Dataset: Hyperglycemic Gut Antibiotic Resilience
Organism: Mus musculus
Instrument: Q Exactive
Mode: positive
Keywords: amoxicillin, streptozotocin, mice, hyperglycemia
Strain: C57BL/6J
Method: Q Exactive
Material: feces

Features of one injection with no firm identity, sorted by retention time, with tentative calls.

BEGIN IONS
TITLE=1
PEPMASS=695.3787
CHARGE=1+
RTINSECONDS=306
126.022 647 C2H8NO3S+
145.101 106 C11H13+
159.117 113 C12H15+
199.148 133 C15H19+
208.064 108 C7H14NO4S+
209.132 254
213.164 110 C16H21+
227.143 176 C16H19O+
227.179 97 C17H23+
319.242 187
337.252 304
462.267 999
480.278 500
498.288 300 C26H44NO6S+
END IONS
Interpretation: Tentatively CC(CCC(=O)NCCS(=O)(=O)O)C1CCC2C3C(O)CC4CC(OC5OC(CO)C(O)C(O)C5O)CCC4(C)C3CC(O)C12C or a related isomer (C32H55NO12S, [M+NH4]+). Class: Steroids and steroid derivatives. Estimated probability 0.52.
Possible structures for C32H55NO12S [M+NH4]+ (probability): CC(CCC(=O)NCCS(=O)(=O)O)C1CCC2C3C(O)CC4CC(OC5OC(CO)C(O)C(O)C5O)CCC4(C)C3CC(O)C12C: 0.20; something else: 0.80

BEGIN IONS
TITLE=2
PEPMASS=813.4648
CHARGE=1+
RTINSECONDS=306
81.070 494 C6H9+
85.028 573 C4H5O2+
93.070 400 C7H9+
95.086 839 C7H11+
105.070 397 C8H9+
107.086 536 C8H11+
109.101 542 C8H13+
119.086 584 C9H11+
121.101 446 C9H13+
141.018 999 C6H5O4+
149.133 604 C11H17+
421.347 533 C30H45O+
439.357 902 C30H47O2+
457.367 619 C30H49O3+
END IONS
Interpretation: Tentatively Kudzusaponin SA1, CC1(C)CC2C3=CCC4C5(C)CCC(OC6OC(C(=O)O)C(O)C(O)C6OC6OC(CO)C(O)C(O)C6O)C(C)(CO)C5CCC4(C)C3(C)CCC2(C)C(O)C1O or a related isomer (C42H68O15, [M+H]+). Estimated probability 0.52.
Possible structures for C42H68O15 [M+H]+ (probability): Kudzusaponin SA1, CC1(C)CC2C3=CCC4C5(C)CCC(OC6OC(C(=O)O)C(O)C(O)C6OC6OC(CO)C(O)C(O)C6O)C(C)(CO)C5CCC4(C)C3(C)CCC2(C)C(O)C1O: 0.09; CC1(CO)CCC2(CO)C(O)CC3(C)C(=CCC4C5(C)CCC(OC6OC(C(=O)O)C(O)C(OC7OC(CO)C(O)C(O)C7O)C6O)C(C)(C)C5CCC43C)C2C1: 0.05; something else: 0.86

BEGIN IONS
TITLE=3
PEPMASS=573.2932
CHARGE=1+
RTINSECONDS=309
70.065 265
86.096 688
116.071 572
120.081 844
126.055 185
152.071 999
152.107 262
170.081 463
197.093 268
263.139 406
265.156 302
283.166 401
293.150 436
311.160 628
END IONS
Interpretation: By mass alone: 170.081 C8H12NO3+, 152.107 C9H14NO+, 152.071 C8H10NO2+, 120.081 C8H10N+, 116.071 C5H10NO2+, 86.096 C5H12N+, 70.065 C4H8N+. Often a marker: 120.081 (phenylalanine immonium), 86.096 (leucine or isoleucine immonium), 70.065 (proline immonium); isomers are possible. Formula: undetermined. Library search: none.

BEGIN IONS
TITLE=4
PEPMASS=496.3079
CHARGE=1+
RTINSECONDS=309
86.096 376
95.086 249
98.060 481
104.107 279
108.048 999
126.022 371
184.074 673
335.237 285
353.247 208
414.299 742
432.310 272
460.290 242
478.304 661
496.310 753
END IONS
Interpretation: By mass alone: 104.107 C5H14NO+, 98.060 C5H8NO+, 95.086 C7H11+, 86.096 C5H12N+. Often a marker: 104.107 (choline); isomers are possible. Formula candidates: C27H46NO5S+ 0.10. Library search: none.

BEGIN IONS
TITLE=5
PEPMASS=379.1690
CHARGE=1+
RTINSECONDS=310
173.084 30
174.091 113 C11H12NO+
188.107 52 C12H14NO+
201.115 31
202.123 999 C13H16NO+
216.138 171 C14H18NO+
217.146 127 C14H19NO+•
234.094 29
235.098 36
299.055 121
364.138 25
379.168 100 C19H27N2O4S+ precursor
END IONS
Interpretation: Ion formula probably C19H27N2O4S+. Another ion of the same compound would help confirm this. Estimated probability 0.65.

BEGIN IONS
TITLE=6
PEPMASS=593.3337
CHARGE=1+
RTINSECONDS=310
136.076 125 C8H10NO+
164.071 107 C9H10NO2+
211.123 135 C14H15N2+
212.131 88
225.139 114 C15H17N2+
270.136 63
271.145 101 C16H19N2O2+
285.160 392 C17H21N2O2+
343.165 491 C19H23N2O4+
344.173 999 C19H24N2O4+•
345.180 80 C19H25N2O4+
468.250 188 C26H34N3O5+
469.260 78 C28H37O6+
593.333 922 C33H45N4O6+ precursor
END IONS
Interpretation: Ion C33H45N4O6+, likely [M+H]+ of C33H44N4O6; structure open. Class: Tetrapyrroles and derivatives. Estimated probability 0.74.
Possible structures for C33H44N4O6 [M+H]+ (probability): CCC1=C(C)C(CC2=NC(=Cc3[nH]c(CC4NC(=O)C(C)C4CC)c(C)c3CCC(=O)O)C(CCC(=O)O)=C2C)NC1=O (in silico): 0.17; something else: 0.83

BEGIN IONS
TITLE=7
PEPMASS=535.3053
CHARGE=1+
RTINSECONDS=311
60.081 156 C3H10N+
67.054 98 C5H7+
79.054 87 C6H7+
81.070 107 C6H9+
85.028 574 C4H5O2+
91.054 93 C7H7+
93.070 112 C7H9+
95.086 91 C7H11+
121.101 131 C9H13+
126.022 370 C2H8NO3S+
144.102 112 C7H14NO2+
249.184 74 C16H25O2+
410.289 170 C23H40NO5+
535.305 999 C25H47N2O8S+ precursor
END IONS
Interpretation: Ion C25H47N2O8S+, likely [M+H]+ of C25H46N2O8S; structure open. Estimated probability 0.82.
Possible structures for C25H46N2O8S [M+H]+ (probability): C[N+](C)(C)CC(CC(=O)[O-])OC(=O)CCCCCCCC=CCCCCCC(=O)NCCS(=O)(=O)O (in silico): 0.18; something else: 0.82

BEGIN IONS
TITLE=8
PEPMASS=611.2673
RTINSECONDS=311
95.086 145 C7H11+
126.022 721 C2H8NO3S+
180.102 460 C10H14NO2+
208.064 148 C7H14NO4S+
209.133 128
227.143 148 C16H19O+
303.171 203 C17H23N2O3+
335.237 405
353.248 127
460.250 268 C23H40O7S+•
478.263 999 C22H40NO10+
496.272 169
514.284 399 C26H44NO7S+
531.309 145 C26H47N2O7S+
END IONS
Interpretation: Ion C26H47N2O10S2+, likely [M+NH4]+ of C26H43NO10S2; structure open. Estimated probability 0.84.
Possible structures for C26H43NO10S2 [M+NH4]+ (probability): CC(CCC(=O)NCCS(=O)(=O)O)C1CCC2C3C(=O)CC4CC(OS(=O)(=O)O)CCC4(C)C3CC(O)C12C (in silico): 0.06; CC(CCC(=O)NCCS(=O)(=O)O)C1CCC2C3C(OS(=O)(=O)O)CC4CC(=O)CCC4(C)C3CC(O)C12C (in silico): 0.04; something else: 0.90

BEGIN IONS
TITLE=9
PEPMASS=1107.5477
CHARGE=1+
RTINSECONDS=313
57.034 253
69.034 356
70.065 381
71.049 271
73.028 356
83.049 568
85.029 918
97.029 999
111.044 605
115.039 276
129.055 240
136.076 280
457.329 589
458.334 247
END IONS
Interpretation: The ion is C52H84NO24+. Class: Prenol lipids. What was isolated is the M+1 isotope of that ion. Estimated probability 0.93.

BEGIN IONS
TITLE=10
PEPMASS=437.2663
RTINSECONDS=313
67.054 189 C5H7+
69.070 141 C5H9+
79.054 121 C6H7+
84.081 639 C5H10N+
91.054 115 C7H7+
93.070 136 C7H9+
95.086 367 C7H11+
126.091 114 C7H12NO+
128.071 140 C6H10NO2+
130.086 130 C6H12NO2+
332.222 131 C20H30NO3+
395.253 109 C21H35N2O5+
419.250 234
437.263 999 C23H37N2O6+ precursor
END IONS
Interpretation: Ion formula probably C23H37N2O6+. Estimated probability 0.83.

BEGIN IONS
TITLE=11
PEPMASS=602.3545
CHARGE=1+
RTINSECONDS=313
70.065 200
81.070 164 C6H9+
86.096 204
93.070 177 C7H9+
95.086 185 C7H11+
105.070 233 C8H9+
116.070 255
120.081 567
121.101 150 C9H13+
147.117 159 C11H15+
159.117 298 C12H15+
186.113 154 C9H16NO3+
355.263 999
373.274 894 C24H37O3+
END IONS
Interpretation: The ion is C30H52NO11+. Class: Steroids and steroid derivatives. Estimated probability 1.00.

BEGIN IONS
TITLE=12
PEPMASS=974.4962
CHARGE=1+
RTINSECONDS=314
57.034 182 C3H5O+
69.034 246 C4H5O+
71.049 611 C4H7O+
73.028 169 C3H5O2+
85.028 999 C4H5O2+
95.086 165 C7H11+
97.028 276 C5H5O2+
111.044 220 C6H7O2+
115.039 262 C5H7O3+
129.055 262 C6H9O3+
187.148 180 C14H19+
203.180 200 C15H23+
439.321 189 C29H43O3+
457.331 771 C29H45O4+
END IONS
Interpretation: Tentatively CC1OC(OC2C(OC(=O)C34CCC(C)(C)CC3C3=CCC5C6(C)CC(O)C(OC7OC(C(=O)O)C(O)C(O)C7O)C(C)(C(=O)O)C6CCC5(C)C3(C)CC4)OCC(O)C2O)C(O)C(O)C1O or a related isomer (C47H72O20, [M+NH4]+). Class: Prenol lipids. Estimated probability 0.52.
Possible structures for C47H72O20 [M+NH4]+ (probability): CC1OC(OC2C(OC(=O)C34CCC(C)(C)CC3C3=CCC5C6(C)CC(O)C(OC7OC(C(=O)O)C(O)C(O)C7O)C(C)(C(=O)O)C6CCC5(C)C3(C)CC4)OCC(O)C2O)C(O)C(O)C1O: 0.39; something else: 0.61

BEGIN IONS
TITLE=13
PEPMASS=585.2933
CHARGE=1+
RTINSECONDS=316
70.065 334 C4H8N+
74.060 35
86.097 46 C5H12N+
116.071 849 C5H10NO2+
120.081 999 C8H10N+
154.086 79 C8H12NO2+
166.087 72 C9H12NO2+
182.081 268 C9H12NO3+
227.102 34
251.138 57
263.139 261 C14H19N2O3+
295.165 263 C15H23N2O4+
323.160 152 C16H23N2O5+
470.228 41 C25H32N3O6+
END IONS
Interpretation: Ion C30H41N4O8+, likely [M+H]+ of C30H40N4O8; structure open. Class: Carboxylic acids and derivatives. Estimated probability 0.89.

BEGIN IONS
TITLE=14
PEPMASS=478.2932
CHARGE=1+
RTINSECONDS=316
60.081 83 C3H10N+
81.070 46 C6H9+
84.081 40 C5H10N+
86.096 219 C5H12N+
93.070 50 C7H9+
104.107 999 C5H14NO+
105.033 66 C7H5O+
105.070 41 C8H9+
119.086 39
120.081 60 C8H10N+
125.000 123 C2H6O4P+
126.022 67
184.073 237 C5H15NO4P+
335.237 41
END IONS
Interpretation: Ion C23H45NO7P+, likely [M+H]+ of C23H44NO7P; structure open. Class: Glycerophospholipids. Estimated probability 0.82.

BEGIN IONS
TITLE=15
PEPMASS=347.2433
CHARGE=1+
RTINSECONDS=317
55.055 169 C4H7+
67.054 344 C5H7+
69.070 198 C5H9+
79.054 245 C6H7+
81.070 437 C6H9+
91.054 158 C7H7+
93.070 241 C7H9+
95.086 338 C7H11+
107.085 158 C8H11+
109.101 207 C8H13+
121.101 162 C9H13+
275.200 636 C18H27O2+
293.211 999 C18H29O3+
311.222 172 C18H31O4+
END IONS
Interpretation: Ion C18H35O6+, likely [M+H]+ of C18H34O6; structure open. Class: Fatty Acyls. Estimated probability 0.98.
Possible structures for C18H34O6 [M+H]+ (probability): Phloionic acid, O=C(O)CCCCCCCC(O)C(O)CCCCCCCC(=O)O: 0.30; something else: 0.70

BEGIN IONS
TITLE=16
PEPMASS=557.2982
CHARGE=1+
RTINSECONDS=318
70.065 335 C4H8N+
86.096 326 C5H12N+
94.065 121 C6H8N+
110.060 118 C6H8NO+
116.071 795 C5H10NO2+
120.081 823 C8H10N+
136.076 555 C8H10NO+
154.086 999 C8H12NO2+
181.097 273 C9H13N2O2+
249.159 181 C14H21N2O2+
263.139 702 C14H19N2O3+
267.170 454 C14H23N2O3+
277.156 148 C15H21N2O3+
295.165 713 C15H23N2O4+
END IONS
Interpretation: Ion C29H41N4O7+, likely [M+H]+ of C29H40N4O7; structure open. Estimated probability 0.86.

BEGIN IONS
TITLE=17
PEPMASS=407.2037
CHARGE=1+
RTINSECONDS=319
67.054 108 C5H7+
81.070 138 C6H9+
84.081 999 C5H10N+
95.086 326 C7H11+
123.081 718 C8H11O+
129.102 197 C6H13N2O+
130.086 94 C6H12NO2+
171.084 277 C9H15OS+
189.123 98 C8H17N2O3+
219.087 425 C10H19OS2+
254.158 177 C14H24NOS+
359.199 236 C17H31N2O4S+
371.258 140
407.201 158 C18H35N2O4S2+ precursor
END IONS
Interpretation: Ion C18H35N2O4S2+, likely [M+H]+ of C18H34N2O4S2; structure open. Class: Carboxylic acids and derivatives. Estimated probability 0.78.

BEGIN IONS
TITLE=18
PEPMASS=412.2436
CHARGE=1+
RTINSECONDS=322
67.054 38
69.070 81 C5H9+
70.065 371 C4H8N+
81.070 74 C6H9+
86.096 918 C5H12N+
91.054 36
93.070 46 C7H9+
95.085 36
116.071 999 C5H10NO2+
156.102 68 C8H14NO2+
174.091 36
188.106 34
189.115 63
236.110 66
END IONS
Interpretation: Ion formula probably C20H34N3O6+. Estimated probability 0.59.

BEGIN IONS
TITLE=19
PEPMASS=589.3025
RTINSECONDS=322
81.070 99 C6H9+
86.096 170 C5H12N+
120.081 202 C8H10N+
297.123 166 C17H17N2O3+
299.139 164 C17H19N2O3+
332.175 127 C21H22N3O+
333.182 277 C18H25N2O4+
343.165 192 C19H23N2O4+
346.191 714 C22H24N3O+
348.206 202 C22H26N3O+
406.212 114 C24H28N3O3+
464.219 691 C26H30N3O5+
465.225 409 C26H31N3O5+•
589.303 999 C33H41N4O6+ precursor
END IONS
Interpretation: Ion C33H41N4O6+, likely [M+H]+ of C33H40N4O6; structure open. Class: Tetrapyrroles and derivatives. Estimated probability 0.81.
Possible structures for C33H40N4O6 [M+H]+ (probability): CC=C1C(=CC2=NC(=Cc3[nH]c(CC4NC(=O)C(CC)=C4C)c(C)c3CCC(=O)O)C(CCC(=O)O)=C2C)NC(=O)C1C (in silico): 0.10; something else: 0.90

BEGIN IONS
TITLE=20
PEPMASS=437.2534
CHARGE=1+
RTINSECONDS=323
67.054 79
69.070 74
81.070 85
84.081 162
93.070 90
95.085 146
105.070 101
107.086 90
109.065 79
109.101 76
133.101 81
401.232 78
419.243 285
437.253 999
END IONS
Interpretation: Mass differences fit H2O to 419.243, 2 H2O to 401.232. By mass alone: 133.101 C10H13+, 109.101 C8H13+, 109.065 C7H9O+, 107.086 C8H11+, 105.070 C8H9+, 95.085 C7H11+, 93.070 C7H9+, 84.081 C5H10N+, 81.070 C6H9+, 69.070 C5H9+, 67.054 C5H7+. Often a marker: 84.081 (lysine or pipecolate immonium); isomers are possible. Formula candidates: C25H33N4O3+ 0.13. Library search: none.

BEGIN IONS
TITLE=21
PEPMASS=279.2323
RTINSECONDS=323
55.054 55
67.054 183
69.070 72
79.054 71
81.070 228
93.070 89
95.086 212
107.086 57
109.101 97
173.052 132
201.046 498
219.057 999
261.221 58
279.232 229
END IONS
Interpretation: The ion is C18H31O2+.

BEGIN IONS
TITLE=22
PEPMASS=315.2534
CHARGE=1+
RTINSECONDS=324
55.055 256 C4H7+
67.054 650 C5H7+
69.070 405 C5H9+
79.054 257 C6H7+
81.070 819 C6H9+
93.070 333 C7H9+
95.086 770 C7H11+
107.086 217 C8H11+
109.101 354 C8H13+
121.101 359 C9H13+
203.128 287 C10H19O4+
261.221 235 C18H29O+
279.232 999 C18H31O2+
297.242 193 C18H33O3+
END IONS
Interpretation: Tentatively the lipid FA 18:1;O2 (C18H34O4, [M+H]+). Estimated probability 0.55.

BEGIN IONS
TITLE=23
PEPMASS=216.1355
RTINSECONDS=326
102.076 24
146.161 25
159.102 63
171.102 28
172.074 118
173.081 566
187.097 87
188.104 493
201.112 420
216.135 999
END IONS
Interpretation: Mass differences fit C2H4 to 188.104. By mass alone: 159.102 C8H15O3+. Formula: undetermined. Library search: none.

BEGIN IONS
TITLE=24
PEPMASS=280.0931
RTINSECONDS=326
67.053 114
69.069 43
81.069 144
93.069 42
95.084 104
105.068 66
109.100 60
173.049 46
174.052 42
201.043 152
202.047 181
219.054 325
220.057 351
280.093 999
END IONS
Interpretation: Mass differences fit C6H6 to 202.047. Formula: undetermined. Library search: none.

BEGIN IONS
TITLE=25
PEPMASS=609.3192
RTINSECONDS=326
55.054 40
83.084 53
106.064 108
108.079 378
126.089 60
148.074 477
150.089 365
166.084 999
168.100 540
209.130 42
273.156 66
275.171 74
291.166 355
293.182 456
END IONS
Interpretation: Ion formula probably C33H43N4O7+. What was isolated is the M+2 isotope of that ion. Estimated probability 0.63.

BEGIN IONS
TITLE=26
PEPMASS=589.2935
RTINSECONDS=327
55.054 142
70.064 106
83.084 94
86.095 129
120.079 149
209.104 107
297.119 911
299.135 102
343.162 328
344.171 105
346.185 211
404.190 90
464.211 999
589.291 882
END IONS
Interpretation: By mass alone: 55.054 C4H7+. Formula: undetermined. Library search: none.

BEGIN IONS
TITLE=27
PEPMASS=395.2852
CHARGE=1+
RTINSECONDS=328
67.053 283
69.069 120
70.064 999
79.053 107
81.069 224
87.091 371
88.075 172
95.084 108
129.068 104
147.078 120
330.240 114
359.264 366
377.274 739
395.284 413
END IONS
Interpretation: Mass differences fit H2O to 377.274, 2 H2O to 359.264. By mass alone: 69.069 C5H9+. Formula: undetermined. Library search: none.

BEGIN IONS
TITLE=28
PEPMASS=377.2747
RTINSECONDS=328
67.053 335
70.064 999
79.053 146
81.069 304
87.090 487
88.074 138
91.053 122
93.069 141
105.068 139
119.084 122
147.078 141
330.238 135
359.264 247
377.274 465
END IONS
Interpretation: Mass differences fit H2O to 359.264. By mass alone: 67.053 C5H7+. Formula: undetermined. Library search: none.

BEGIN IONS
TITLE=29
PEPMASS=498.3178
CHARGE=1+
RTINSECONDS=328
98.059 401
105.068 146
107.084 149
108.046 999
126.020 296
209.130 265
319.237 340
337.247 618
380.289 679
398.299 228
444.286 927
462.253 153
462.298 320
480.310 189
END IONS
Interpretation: Mass differences fit 2 H2O to 462.298, 3 H2O to 444.286. Formula: undetermined. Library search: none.
